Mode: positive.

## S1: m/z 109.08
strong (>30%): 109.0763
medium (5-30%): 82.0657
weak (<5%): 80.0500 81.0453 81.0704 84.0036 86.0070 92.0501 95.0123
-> No annotation. Eluted at 11.0 min.

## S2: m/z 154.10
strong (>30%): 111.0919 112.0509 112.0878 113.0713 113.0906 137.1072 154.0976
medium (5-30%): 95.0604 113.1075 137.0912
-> Unknown. Eluted at 11.1 min.

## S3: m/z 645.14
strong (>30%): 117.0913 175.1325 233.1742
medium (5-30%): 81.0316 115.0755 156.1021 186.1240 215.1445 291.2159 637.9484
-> Fragments with one fitting formula: 156.1021 C8H14NO2+, 117.0913 C6H13O2+. Eluted at 11.2 min.

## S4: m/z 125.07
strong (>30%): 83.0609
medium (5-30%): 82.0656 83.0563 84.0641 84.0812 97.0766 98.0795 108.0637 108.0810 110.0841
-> Fragments with one fitting formula: 97.0766 C5H9N2+, 83.0609 C4H7N2+, 82.0656 C5H8N+. Eluted at 11.3 min.

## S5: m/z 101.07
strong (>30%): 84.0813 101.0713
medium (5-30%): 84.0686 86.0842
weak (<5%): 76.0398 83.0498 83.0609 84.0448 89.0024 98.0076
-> Fragments with one fitting formula: 84.0448 C4H6NO+, 83.0609 C4H7N2+. Eluted at 11.3 min.

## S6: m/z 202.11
strong (>30%): 161.0821 202.1086
medium (5-30%): 114.9564 120.0559 178.9594 179.0927
weak (<5%): 128.9514 132.9667 162.0903 169.9779
-> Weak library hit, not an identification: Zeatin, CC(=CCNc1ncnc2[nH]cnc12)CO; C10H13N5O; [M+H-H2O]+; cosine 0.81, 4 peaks. Eluted at 11.4 min.

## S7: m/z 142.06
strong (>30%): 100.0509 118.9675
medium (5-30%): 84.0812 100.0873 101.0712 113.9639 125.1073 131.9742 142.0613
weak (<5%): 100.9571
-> No annotation. Eluted at 11.5 min.

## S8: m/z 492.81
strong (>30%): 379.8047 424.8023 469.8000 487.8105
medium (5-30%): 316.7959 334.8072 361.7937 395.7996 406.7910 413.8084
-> Reads as inorganic or metal-containing ion. Estimated probability 0.80. Eluted at 11.5 min.

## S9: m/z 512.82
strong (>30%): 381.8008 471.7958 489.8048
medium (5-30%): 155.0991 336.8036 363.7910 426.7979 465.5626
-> Reads as inorganic or metal-containing ion. Estimated probability 0.80. Eluted at 11.6 min.

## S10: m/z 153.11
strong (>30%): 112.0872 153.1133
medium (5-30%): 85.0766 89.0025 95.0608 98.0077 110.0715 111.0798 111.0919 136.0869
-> Fragments with one fitting formula: 85.0766 C4H9N2+. Eluted at 11.6 min.

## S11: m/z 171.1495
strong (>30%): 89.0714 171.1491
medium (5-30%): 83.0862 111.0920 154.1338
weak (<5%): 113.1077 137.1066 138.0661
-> Fragments with one fitting formula: 111.0920 C6H11N2+, 89.0714 C3H9N2O+, 83.0862 C6H11+. Eluted at 11.6 min.

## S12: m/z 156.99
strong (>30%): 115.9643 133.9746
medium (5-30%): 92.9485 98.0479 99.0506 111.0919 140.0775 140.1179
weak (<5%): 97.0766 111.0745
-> Unassigned. Eluted at 11.6 min.

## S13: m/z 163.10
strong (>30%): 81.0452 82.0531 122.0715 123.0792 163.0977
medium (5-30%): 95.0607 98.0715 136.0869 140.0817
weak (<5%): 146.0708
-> Possibly a dimer of the ion at 82.0531. Fragments with one fitting formula: 95.0607 C5H7N2+, 81.0452 C4H5N2+. Eluted at 11.6 min.

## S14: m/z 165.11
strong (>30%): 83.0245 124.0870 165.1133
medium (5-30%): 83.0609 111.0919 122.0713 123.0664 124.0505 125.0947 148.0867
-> Fragments with one fitting formula: 111.0919 C6H11N2+, 83.0609 C4H7N2+. Eluted at 11.6 min.

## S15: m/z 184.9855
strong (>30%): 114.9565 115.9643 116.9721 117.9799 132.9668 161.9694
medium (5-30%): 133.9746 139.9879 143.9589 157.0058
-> Reads as inorganic or metal-containing ion. Estimated probability 0.80. Eluted at 11.7 min.

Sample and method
Source: Homo sapiens
Instrument: Q Exactive
Sample metadata: method: Q Exactive; material: feces
Dataset: AMG SeedGrant
